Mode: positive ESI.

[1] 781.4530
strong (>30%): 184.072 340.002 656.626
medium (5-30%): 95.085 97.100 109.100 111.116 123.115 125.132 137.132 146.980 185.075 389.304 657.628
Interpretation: Small ions: 137.132 C10H17+, 125.132 C9H17+, 123.115 C9H15+, 111.116 C8H15+, 109.100 C8H13+, 97.100 C7H13+, 95.085 C7H11+. Retention time: 3606 s.

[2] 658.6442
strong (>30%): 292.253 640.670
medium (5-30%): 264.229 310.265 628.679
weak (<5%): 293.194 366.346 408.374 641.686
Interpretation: The ion is C44H84NO2+. This scan alone may not settle the call. Much of the strong signal is not assigned to this ion. Retention time: 3607 s.

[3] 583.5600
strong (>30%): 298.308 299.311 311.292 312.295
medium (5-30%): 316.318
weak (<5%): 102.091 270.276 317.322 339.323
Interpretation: Ion formula probably C37H75O4+. This scan alone may not settle the call. Much of the strong signal is not assigned to this ion. Retention time: 3608 s.

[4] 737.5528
strong (>30%): 184.072 [C5H15NO4P+] 185.075
medium (5-30%): 155.009 [C3H8O5P+] 186.076 211.034
weak (<5%): 95.084 [C7H11+] 132.000 146.980 212.984 228.903 247.082 429.140 572.490 599.426
Interpretation: Likely the lipid SM 37:5;O2 (C42H77N2O6P, [M+H]+). Retention time: 3609 s.

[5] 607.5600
strong (>30%): 95.085 [C7H11+] 97.100 [C7H13+] 109.100 [C8H13+] 607.560 [precursor]
medium (5-30%): 111.116 [C8H15+] 123.116 [C9H15+] 137.131 [C10H17+] 151.147 [C11H19+] 267.266 [C18H35O+] 495.261
weak (<5%): 121.100 [C9H13+] 249.256 [C18H33+] 439.199 551.323
Interpretation: The ion is C39H75O4+. Retention time: 3616 s.

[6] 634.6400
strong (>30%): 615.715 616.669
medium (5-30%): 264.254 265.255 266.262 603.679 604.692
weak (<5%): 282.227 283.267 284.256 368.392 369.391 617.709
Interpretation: Likely inorganic or metal-containing ion. This scan alone may not settle the call. Retention time: 3657 s.

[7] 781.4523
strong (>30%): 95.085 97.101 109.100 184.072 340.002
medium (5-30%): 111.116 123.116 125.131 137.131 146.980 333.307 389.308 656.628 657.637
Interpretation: Small ions: 137.131 C10H17+, 125.131 C9H17+, 123.116 C9H15+, 111.116 C8H15+, 109.100 C8H13+, 97.101 C7H13+, 95.085 C7H11+. Retention time: 3672 s.

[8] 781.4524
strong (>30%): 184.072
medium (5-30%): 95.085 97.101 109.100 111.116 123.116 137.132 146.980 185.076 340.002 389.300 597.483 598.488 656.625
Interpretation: Small ions: 137.132 C10H17+, 123.116 C9H15+, 111.116 C8H15+, 109.100 C8H13+, 97.101 C7H13+, 95.085 C7H11+. Retention time: 3736 s.

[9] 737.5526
strong (>30%): 184.072 [C5H15NO4P+] 185.075
medium (5-30%): 121.100 [C9H13+] 155.009 [C3H8O5P+] 186.076 211.033
weak (<5%): 109.101 [C8H13+] 124.998 [C2H6O4P+] 146.839 247.876 271.889 296.917 573.455 588.542
Interpretation: Likely the lipid SM 37:5;O2 (C42H77N2O6P, [M+H]+). Retention time: 3739 s.

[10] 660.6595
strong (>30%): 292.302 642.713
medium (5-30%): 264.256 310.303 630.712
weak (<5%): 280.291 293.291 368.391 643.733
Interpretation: Ion formula probably C44H86NO2+. Much of the strong signal is not assigned to this ion. Retention time: 3785 s.

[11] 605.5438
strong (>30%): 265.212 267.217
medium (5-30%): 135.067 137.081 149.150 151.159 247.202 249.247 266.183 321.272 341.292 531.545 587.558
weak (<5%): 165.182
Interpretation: The ion is C39H73O4+. This scan alone may not settle the call. Retention time: 3817 s.

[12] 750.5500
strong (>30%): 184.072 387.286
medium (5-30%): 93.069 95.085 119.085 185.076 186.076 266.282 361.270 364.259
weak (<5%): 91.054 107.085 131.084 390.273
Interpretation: Small ions: 119.085 C9H11+, 95.085 C7H11+, 93.069 C7H9+. Retention time: 3862 s.

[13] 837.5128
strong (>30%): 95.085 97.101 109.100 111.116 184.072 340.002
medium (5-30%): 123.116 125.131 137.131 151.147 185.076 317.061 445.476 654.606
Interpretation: Small ions: 151.147 C11H19+, 137.131 C10H17+, 125.131 C9H17+, 123.116 C9H15+, 111.116 C8H15+, 109.100 C8H13+, 97.101 C7H13+, 95.085 C7H11+. Retention time: 3864 s.

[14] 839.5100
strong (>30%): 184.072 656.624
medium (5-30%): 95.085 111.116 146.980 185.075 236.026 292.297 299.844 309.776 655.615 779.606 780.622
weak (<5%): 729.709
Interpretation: Small ions: 111.116 C8H15+, 95.085 C7H11+. Retention time: 3865 s.

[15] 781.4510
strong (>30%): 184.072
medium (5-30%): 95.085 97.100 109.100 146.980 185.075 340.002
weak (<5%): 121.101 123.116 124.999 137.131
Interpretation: Small ions: 109.100 C8H13+, 97.100 C7H13+, 95.085 C7H11+. Retention time: 3867 s.

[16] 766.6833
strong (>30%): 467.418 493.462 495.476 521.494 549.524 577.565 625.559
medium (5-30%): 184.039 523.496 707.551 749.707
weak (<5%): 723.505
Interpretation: Ion formula probably C47H92NO6+. This scan alone may not settle the call. Retention time: 3872 s.

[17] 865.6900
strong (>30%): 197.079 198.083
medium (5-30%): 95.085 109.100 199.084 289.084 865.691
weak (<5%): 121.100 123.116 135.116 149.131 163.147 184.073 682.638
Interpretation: Small ions: 109.100 C8H13+, 95.085 C7H11+. Retention time: 3892 s.

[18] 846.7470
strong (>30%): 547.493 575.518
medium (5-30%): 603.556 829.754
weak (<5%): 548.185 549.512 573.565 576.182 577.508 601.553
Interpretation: The ion is C53H100NO6+. This scan alone may not settle the call. Retention time: 3959 s.

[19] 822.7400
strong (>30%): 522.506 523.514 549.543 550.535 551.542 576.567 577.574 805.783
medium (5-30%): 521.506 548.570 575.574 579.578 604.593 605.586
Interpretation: Ion formula probably C51H98NO6+. The selected precursor is its M+2 isotope peak. Retention time: 3962 s.

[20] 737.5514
strong (>30%): 155.009 [C3H8O5P+] 184.072 [C5H15NO4P+] 185.075
medium (5-30%): 121.100 [C9H13+] 186.076 195.040 [C6H12O5P+] 211.035 [C6H12O6P+] 247.140 250.993 295.317 445.196 546.099 558.803 632.678
Interpretation: Likely the lipid SM 37:5;O2 (C42H77N2O6P, [M+H]+). Retention time: 3996 s.

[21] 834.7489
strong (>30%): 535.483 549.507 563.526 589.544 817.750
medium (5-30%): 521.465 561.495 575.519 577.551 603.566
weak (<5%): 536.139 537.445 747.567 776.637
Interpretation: The ion is C52H100NO6+. This scan alone may not settle the call. Retention time: 4004 s.

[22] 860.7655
strong (>30%): 561.502 [C33H69O6+] 575.533 [C38H71O3+] 589.530 843.770
medium (5-30%): 547.509 563.517 601.565 603.563
weak (<5%): 183.995 562.165 587.512 590.142 615.557 825.781
Interpretation: Ion C54H102NO6+, likely [M+NH4]+ of C54H98O6; structure open. This scan alone may not settle the call. Retention time: 4011 s.

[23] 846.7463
strong (>30%): 547.491 [C35H65NO3+•] 549.506 551.542 573.523 575.537 [C38H71O3+] 577.550 [C38H73O3+] 829.793
medium (5-30%): 523.485 601.559 661.669 811.771
weak (<5%): 184.032 545.527 603.568 [C40H75O3+]
Interpretation: Ion formula probably C53H100NO6+. Retention time: 4019 s.

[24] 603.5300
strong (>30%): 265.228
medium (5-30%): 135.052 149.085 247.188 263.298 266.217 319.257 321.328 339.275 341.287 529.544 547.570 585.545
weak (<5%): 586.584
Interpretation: Ion formula probably C39H71O4+. This scan alone may not settle the call. Retention time: 4023 s.

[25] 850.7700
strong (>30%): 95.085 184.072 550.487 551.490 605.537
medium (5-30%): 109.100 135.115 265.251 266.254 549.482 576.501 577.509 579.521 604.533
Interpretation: Small ions: 135.115 C10H15+, 109.100 C8H13+, 95.085 C7H11+. Retention time: 4040 s.

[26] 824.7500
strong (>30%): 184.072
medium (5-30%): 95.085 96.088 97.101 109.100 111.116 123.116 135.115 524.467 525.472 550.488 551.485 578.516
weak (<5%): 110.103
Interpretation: Small ions: 135.115 C10H15+, 123.116 C9H15+, 111.116 C8H15+, 109.100 C8H13+, 97.101 C7H13+, 95.085 C7H11+. Retention time: 4055 s.

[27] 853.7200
strong (>30%): 571.489 [C34H67O6+] 572.484 597.496 599.520 [C36H71O6+]
medium (5-30%): 549.515 552.550 575.567 577.652 578.549 580.535 598.511 600.515 625.549 [C42H73O3+] 626.524
Interpretation: Ion formula probably C55H97O6+. Retention time: 4061 s.

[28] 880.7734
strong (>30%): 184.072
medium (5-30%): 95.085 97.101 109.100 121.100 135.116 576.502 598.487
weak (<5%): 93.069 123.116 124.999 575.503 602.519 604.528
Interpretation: Small ions: 135.116 C10H15+, 121.100 C9H13+, 109.100 C8H13+, 97.101 C7H13+, 95.085 C7H11+. Retention time: 4065 s.

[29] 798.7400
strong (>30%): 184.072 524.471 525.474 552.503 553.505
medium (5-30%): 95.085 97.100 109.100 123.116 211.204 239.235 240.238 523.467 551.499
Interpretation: Small ions: 123.116 C9H15+, 109.100 C8H13+, 97.100 C7H13+, 95.085 C7H11+. Retention time: 4081 s.

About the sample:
Source: Homo sapiens
Instrument: LTQ Orbitrap Velos
Preparation in this study: Lipids extracted from infected cells; LC-MS on LTQ Orbitrap Velos in positive ionization mode.
Material: cells
Treatment: icSARS-CoV delta ORF6 mutant infection
Time: 72 h post-infection
Strain: 2B4
Dose: MOI 5
Method: lipidomics, positive ionization, LTQ Orbitrap Velos
Title: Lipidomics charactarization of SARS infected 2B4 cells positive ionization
Tags: proteomics
